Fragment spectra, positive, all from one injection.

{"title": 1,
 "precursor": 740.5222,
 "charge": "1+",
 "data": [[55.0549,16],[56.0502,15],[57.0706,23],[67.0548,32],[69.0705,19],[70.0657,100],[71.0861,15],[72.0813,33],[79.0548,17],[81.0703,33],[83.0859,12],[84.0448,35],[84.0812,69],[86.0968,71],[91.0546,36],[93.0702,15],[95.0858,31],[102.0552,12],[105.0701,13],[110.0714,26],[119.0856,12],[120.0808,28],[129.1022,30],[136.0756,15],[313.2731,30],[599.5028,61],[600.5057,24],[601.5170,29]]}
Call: Tentative composition C41H75NO8P+. Eluted at 5.8 min.
Peak assignments: 55.0549 = C4H7+ | 56.0502 = C3H6N+ | 57.0706 = C4H9+ | 67.0548 = C5H7+ | 69.0705 = C5H9+ | 70.0657 = C4H8N+ | 71.0861 = C5H11+ | 72.0813 = C4H10N+ | 79.0548 = C6H7+ | 81.0703 = C6H9+ | 83.0859 = C6H11+ | 84.0448 = C4H6NO+ | 84.0812 = C5H10N+ | 86.0968 = C5H12N+ | 91.0546 = C7H7+ | 93.0702 = C7H9+ | 95.0858 = C7H11+ | 102.0552 = C4H8NO2+ | 105.0701 = C8H9+ | 119.0856 = C9H11+ | 120.0808 = C8H10N+ | 136.0756 = C8H10NO+ | 313.2731 = C19H37O3+ | 599.5028 = C39H67O4+ (C2H8NO4P lost) | 601.5170 = C39H69O4+ (C2H6NO4P lost)

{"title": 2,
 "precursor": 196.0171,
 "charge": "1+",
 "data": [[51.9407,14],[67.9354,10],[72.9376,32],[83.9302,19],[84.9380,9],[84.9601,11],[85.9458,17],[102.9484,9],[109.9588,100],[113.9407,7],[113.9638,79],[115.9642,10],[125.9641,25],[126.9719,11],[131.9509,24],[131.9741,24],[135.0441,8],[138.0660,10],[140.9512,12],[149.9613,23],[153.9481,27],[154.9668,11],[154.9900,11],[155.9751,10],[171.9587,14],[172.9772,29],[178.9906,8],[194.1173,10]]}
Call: Reads as inorganic or metal-containing ion. Eluted at 5.8 min.

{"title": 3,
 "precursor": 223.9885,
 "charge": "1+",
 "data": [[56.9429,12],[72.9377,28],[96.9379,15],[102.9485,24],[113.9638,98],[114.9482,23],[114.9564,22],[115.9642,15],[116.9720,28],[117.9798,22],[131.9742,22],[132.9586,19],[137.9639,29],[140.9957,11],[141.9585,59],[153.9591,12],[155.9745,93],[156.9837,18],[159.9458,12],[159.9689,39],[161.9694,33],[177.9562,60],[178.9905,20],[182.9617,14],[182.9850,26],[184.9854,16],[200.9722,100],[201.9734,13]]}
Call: Reads as inorganic or metal-containing ion. Eluted at 5.8 min.

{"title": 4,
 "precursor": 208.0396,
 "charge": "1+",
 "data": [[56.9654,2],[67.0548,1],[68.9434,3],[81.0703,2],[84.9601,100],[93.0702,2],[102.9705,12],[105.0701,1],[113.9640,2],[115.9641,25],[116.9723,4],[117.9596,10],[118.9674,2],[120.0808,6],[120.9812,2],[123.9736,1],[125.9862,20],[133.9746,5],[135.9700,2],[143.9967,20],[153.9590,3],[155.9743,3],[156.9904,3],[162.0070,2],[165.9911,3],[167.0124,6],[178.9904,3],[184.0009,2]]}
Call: Probably not a sample metabolite as such: calcium adduct ion, CaC7H10N3O2+. A better scan would help confirm this. Eluted at 5.8 min.

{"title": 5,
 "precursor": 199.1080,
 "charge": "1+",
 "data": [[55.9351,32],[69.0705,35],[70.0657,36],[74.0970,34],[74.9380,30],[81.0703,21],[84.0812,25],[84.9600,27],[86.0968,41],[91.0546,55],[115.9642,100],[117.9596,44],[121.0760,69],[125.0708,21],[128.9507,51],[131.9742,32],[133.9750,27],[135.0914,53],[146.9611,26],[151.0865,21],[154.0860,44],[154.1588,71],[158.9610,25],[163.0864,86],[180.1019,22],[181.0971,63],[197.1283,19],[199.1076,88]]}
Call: Tentative composition C9H15N2O3+. A better scan would help confirm this. Eluted at 5.8 min.
Peak assignments: 69.0705 = C5H9+ (C4H6N2O3 lost) | 70.0657 = C4H8N+ (C5H7NO3 lost) | 74.0970 = C4H12N+ (C5H3NO3 lost) | 81.0703 = C6H9+ (C3H6N2O3 lost) | 84.0812 = C5H10N+ (C4H5NO3 lost) | 86.0968 = C5H12N+ (C4H3NO3 lost) | 91.0546 = C7H7+ (C2H8N2O3 lost) | 121.0760 = C7H9N2+ (C2H6O3 lost) | 125.0708 = C6H9N2O+ (C3H6O2 lost) | 135.0914 = C8H11N2+ (CH2O2 + H2O lost) | 151.0865 = C8H11N2O+ (CH4O2 lost) | 154.0860 = C8H12NO2+ (CH3NO lost) | 163.0864 = C9H11N2O+ (2 H2O lost) | 181.0971 = C9H13N2O2+ (H2O lost) | 199.1076 = C9H15N2O3+ (precursor)

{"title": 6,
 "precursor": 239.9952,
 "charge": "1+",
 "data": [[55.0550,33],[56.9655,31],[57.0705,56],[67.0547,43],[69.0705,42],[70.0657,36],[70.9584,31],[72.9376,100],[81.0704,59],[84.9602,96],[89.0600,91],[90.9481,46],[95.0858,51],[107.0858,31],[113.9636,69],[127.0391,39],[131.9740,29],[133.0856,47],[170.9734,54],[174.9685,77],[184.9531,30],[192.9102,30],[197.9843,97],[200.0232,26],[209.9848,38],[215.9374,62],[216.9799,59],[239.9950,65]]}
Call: Probably not a sample metabolite as such: iron adduct ion, FeC8H10NO4+. Eluted at 5.9 min.

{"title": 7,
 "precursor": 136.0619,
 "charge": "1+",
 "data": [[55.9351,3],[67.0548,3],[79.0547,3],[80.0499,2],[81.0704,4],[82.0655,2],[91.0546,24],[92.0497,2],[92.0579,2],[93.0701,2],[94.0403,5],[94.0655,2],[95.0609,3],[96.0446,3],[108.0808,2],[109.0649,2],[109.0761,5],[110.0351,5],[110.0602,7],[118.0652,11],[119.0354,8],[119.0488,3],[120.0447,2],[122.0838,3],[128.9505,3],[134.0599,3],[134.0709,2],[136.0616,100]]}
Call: Tentative composition C5H6N5+. Eluted at 5.9 min.

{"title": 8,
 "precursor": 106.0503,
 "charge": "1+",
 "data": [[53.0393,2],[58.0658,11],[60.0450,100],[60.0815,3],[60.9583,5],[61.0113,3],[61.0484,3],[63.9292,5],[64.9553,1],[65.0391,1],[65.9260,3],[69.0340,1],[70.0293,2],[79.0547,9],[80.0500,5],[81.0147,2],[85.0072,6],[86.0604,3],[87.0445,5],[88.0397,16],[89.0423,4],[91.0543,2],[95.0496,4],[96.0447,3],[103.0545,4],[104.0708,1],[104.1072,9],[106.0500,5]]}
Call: Tentative composition C3H8NO3+. Eluted at 5.9 min.
Peak assignments: 60.0450 = C2H6NO+ (CH2O2 lost) | 88.0397 = C3H6NO2+ (H2O lost) | 106.0500 = C3H8NO3+ (precursor)
Candidates for C3H7NO3 [M+H]+, with the chance of each: SERINE, NC(CO)C(=O)O (0.40) | none of these (0.60)

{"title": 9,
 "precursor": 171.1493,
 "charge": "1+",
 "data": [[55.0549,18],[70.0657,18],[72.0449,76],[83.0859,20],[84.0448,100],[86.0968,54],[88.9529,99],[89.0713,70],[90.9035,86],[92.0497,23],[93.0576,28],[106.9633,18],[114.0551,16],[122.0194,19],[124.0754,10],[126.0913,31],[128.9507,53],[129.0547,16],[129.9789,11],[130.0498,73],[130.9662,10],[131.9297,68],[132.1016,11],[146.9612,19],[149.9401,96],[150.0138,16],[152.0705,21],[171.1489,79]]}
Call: Tentative composition C9H19N2O+. This spectrum alone may not be enough to confirm it. Eluted at 5.9 min.

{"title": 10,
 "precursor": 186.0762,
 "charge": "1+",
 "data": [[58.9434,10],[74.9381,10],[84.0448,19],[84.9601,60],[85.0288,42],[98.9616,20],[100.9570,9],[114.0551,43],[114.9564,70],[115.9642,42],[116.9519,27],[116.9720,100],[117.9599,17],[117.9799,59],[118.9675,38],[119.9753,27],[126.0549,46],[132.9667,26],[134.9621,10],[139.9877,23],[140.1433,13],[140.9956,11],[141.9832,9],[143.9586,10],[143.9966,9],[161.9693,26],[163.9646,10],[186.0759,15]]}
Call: Tentative composition C8H12NO4+. Another ion of the same compound would help confirm this. Much of the strong signal is not assigned to this ion. Eluted at 5.9 min.

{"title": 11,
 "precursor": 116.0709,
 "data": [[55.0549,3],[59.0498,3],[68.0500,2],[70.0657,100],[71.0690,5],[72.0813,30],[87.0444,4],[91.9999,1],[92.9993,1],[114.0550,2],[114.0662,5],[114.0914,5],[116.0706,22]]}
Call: [M+H]+ of C5H9NO2; best candidate, uncertain: Proline, O=C(O)C1CCCN1. Class: Carboxylic acids and derivatives. Eluted at 5.9 min.
Peak assignments: 70.0657 = C4H8N+ (CH2O2 lost) | 72.0813 = C4H10N+ (CO2 lost) | 87.0444 = C4H7O2+ (CH3N lost) | 116.0706 = C5H10NO2+ (precursor)
Candidates for C5H9NO2 [M+H]+, with the chance of each: Proline, O=C(O)C1CCCN1 (0.68) | 2-imino-3-methylbutanoic acid, CC(C)C(=N)C(=O)O (0.04) | 2-(prop-1-enylamino)acetic acid, CC=CNCC(=O)O (0.03) | none of these (0.25)

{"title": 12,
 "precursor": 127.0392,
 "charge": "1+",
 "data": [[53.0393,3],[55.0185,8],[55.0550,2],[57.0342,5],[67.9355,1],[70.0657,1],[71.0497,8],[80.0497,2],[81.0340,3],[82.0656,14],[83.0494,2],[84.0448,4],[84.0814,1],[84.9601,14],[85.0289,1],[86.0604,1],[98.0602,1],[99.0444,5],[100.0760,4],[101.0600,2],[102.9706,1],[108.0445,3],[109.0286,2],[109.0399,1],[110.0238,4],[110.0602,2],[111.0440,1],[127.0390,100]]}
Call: Tentative composition C6H7O3+. Eluted at 5.9 min.

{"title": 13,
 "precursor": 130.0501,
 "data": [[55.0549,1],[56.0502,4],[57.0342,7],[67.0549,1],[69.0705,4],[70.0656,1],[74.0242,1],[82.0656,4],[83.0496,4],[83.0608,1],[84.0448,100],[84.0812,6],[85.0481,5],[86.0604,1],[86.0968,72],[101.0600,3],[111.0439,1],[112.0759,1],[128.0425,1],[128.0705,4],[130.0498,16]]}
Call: Likely Pyroglutamic acid, O=C1CCC(C(=O)O)N1 or a close isomer (C5H7NO3, [M+H]+). Eluted at 5.9 min.
Peak assignments: 56.0502 = C3H6N+ (C2H2O3 lost) | 57.0342 = C3H5O+ (C2H3NO2 lost) | 84.0448 = C4H6NO+ (CH2O2 lost)
Candidates for C5H7NO3 [M+H]+, with the chance of each: Pyroglutamic acid, O=C1CCC(C(=O)O)N1 (0.41) | 4-hydroxy-2,3-dihydro-1H-pyrrole-2-carboxylic acid, O=C(O)C1CC(O)=CN1 (0.03) | none of these (0.56)

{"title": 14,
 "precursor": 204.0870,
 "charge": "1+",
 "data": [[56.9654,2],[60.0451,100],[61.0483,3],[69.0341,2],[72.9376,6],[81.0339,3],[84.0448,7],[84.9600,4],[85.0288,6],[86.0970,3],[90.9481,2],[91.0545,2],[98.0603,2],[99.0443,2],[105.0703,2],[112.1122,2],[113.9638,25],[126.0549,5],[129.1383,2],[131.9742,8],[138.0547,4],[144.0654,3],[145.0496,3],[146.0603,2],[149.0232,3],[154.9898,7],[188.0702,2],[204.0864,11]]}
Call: Tentative composition C8H14NO5+. A better scan would help confirm this. Eluted at 5.9 min.
Peak assignments: 60.0451 = C2H6NO+ (C6H8O4 lost) | 84.0448 = C4H6NO+ (C4H8O4 lost) | 85.0288 = C4H5O2+ (C4H9NO3 lost) | 126.0549 = C6H8NO2+ (C2H6O3 lost) | 138.0547 = C7H8NO2+ (CH6O3 lost) | 204.0864 = C8H14NO5+ (precursor)

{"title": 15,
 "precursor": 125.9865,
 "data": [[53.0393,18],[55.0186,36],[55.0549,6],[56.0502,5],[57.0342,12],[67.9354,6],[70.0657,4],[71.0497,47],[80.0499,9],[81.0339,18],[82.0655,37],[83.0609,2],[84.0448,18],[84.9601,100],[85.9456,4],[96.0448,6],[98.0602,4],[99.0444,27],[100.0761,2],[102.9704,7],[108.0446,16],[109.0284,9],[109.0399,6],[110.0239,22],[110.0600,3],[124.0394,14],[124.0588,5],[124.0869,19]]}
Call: Not annotated. Eluted at 5.9 min.

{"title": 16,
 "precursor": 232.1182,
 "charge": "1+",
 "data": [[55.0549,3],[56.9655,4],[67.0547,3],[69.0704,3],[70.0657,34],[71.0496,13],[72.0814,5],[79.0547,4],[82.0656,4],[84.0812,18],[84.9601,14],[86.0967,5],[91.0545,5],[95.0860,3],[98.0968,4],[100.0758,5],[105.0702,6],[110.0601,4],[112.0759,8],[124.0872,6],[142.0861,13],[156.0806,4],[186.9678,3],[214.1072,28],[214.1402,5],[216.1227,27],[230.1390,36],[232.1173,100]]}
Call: Tentative composition C10H18NO5+. This spectrum alone may not be enough to confirm it. Eluted at 5.9 min.
Peak assignments: 55.0549 = C4H7+ (C6H11NO5 lost) | 67.0547 = C5H7+ (C5H11NO5 lost) | 69.0704 = C5H9+ (C5H9NO5 lost) | 70.0657 = C4H8N+ (C6H10O5 lost) | 71.0496 = C4H7O+ (C6H11NO4 lost) | 72.0814 = C4H10N+ (C6H8O5 lost) | 79.0547 = C6H7+ (C4H11NO5 lost) | 82.0656 = C5H8N+ (C5H10O5 lost) | 84.0812 = C5H10N+ (C5H8O5 lost) | 86.0967 = C5H12N+ (C5H6O5 lost) | 91.0545 = C7H7+ (C3H11NO5 lost) | 95.0860 = C7H11+ (C3H7NO5 lost) | 98.0968 = C6H12N+ (C4H6O5 lost) | 100.0758 = C5H10NO+ (C5H8O4 lost) | 105.0702 = C8H9+ (C2H9NO5 lost) | 110.0601 = C6H8NO+ (C4H10O4 lost) | 112.0759 = C6H10NO+ (C4H8O4 lost) | 142.0861 = C7H12NO2+ (C3H6O3 lost) | 214.1072 = C10H16NO4+ (H2O lost) | 232.1173 = C10H18NO5+ (precursor)

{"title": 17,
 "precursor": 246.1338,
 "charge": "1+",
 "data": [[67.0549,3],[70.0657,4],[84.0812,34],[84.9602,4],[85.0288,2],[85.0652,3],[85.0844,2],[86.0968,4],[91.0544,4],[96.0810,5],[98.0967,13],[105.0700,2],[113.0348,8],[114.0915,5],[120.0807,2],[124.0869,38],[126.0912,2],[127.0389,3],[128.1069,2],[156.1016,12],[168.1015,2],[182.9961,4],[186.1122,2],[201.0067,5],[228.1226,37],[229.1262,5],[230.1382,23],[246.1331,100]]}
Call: Composition C11H20NO5+; not identified further. Another ion of the same compound would help confirm this. Eluted at 5.9 min.
Peak assignments: 67.0549 = C5H7+ (C6H13NO5 lost) | 70.0657 = C4H8N+ (C7H12O5 lost) | 84.0812 = C5H10N+ (C6H10O5 lost) | 85.0288 = C4H5O2+ (C7H15NO3 lost) | 85.0652 = C5H9O+ (C6H11NO4 lost) | 86.0968 = C5H12N+ (C6H8O5 lost) | 91.0544 = C7H7+ (C4H13NO5 lost) | 96.0810 = C6H10N+ (C5H10O5 lost) | 98.0967 = C6H12N+ (C5H8O5 lost) | 105.0700 = C8H9+ (C3H11NO5 lost) | 114.0915 = C6H12NO+ (C5H8O4 lost) | 120.0807 = C8H10N+ (C3H10O5 lost) | 127.0389 = C6H7O3+ (C5H13NO2 lost) | 128.1069 = C7H14NO+ (C4H6O4 lost) | 156.1016 = C8H14NO2+ (C3H6O3 lost) | 168.1015 = C9H14NO2+ (C2H6O3 lost) | 186.1122 = C9H16NO3+ (C2H4O2 lost) | 228.1226 = C11H18NO4+ (H2O lost) | 246.1331 = C11H20NO5+ (precursor)

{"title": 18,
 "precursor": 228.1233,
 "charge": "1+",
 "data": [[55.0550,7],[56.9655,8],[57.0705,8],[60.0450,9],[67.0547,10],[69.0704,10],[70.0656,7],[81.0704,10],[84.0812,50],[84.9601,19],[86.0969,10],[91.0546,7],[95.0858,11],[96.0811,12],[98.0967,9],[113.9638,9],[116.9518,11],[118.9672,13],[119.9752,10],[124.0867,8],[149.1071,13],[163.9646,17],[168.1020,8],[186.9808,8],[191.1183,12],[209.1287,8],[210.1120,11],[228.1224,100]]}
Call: Composition C11H18NO4+; not identified further. A better scan would help confirm this. Eluted at 5.9 min.
Peak assignments: 55.0550 = C4H7+ (C7H11NO4 lost) | 57.0705 = C4H9+ (C7H9NO4 lost) | 60.0450 = C2H6NO+ (C9H12O3 lost) | 67.0547 = C5H7+ (C6H11NO4 lost) | 69.0704 = C5H9+ (C6H9NO4 lost) | 70.0656 = C4H8N+ (C7H10O4 lost) | 81.0704 = C6H9+ (C5H9NO4 lost) | 84.0812 = C5H10N+ (C6H8O4 lost) | 86.0969 = C5H12N+ (C6H6O4 lost) | 91.0546 = C7H7+ (C4H11NO4 lost) | 95.0858 = C7H11+ (C4H7NO4 lost) | 96.0811 = C6H10N+ (C5H8O4 lost) | 98.0967 = C6H12N+ (C5H6O4 lost) | 168.1020 = C9H14NO2+ (C2H4O2 lost) | 210.1120 = C11H16NO3+ (H2O lost) | 228.1224 = C11H18NO4+ (precursor)

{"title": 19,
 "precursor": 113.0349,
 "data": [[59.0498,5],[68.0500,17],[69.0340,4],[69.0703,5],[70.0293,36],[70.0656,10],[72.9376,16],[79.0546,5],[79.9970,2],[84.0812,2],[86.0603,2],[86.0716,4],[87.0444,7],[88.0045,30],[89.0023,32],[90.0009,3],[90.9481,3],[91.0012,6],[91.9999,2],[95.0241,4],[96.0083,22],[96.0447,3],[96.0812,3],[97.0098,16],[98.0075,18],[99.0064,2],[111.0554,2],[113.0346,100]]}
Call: [M+H]+ of C4H4N2O2; best candidate, uncertain: Uracil, O=c1cc[nH]c(=O)[nH]1. Eluted at 6.0 min.

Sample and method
Species: Mus musculus
Mass spectrometer: Q Exactive Plus
Study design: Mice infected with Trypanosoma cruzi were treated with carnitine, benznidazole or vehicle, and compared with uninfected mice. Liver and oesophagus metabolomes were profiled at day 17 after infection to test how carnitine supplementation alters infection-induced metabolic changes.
Sample: health: acute Chagas disease; time: 17 days after infection; method: C8 column, positive mode, Q Exactive Plus; material: liver; treatment: infected, vehicle (water); strain: C3H/HeJ
Data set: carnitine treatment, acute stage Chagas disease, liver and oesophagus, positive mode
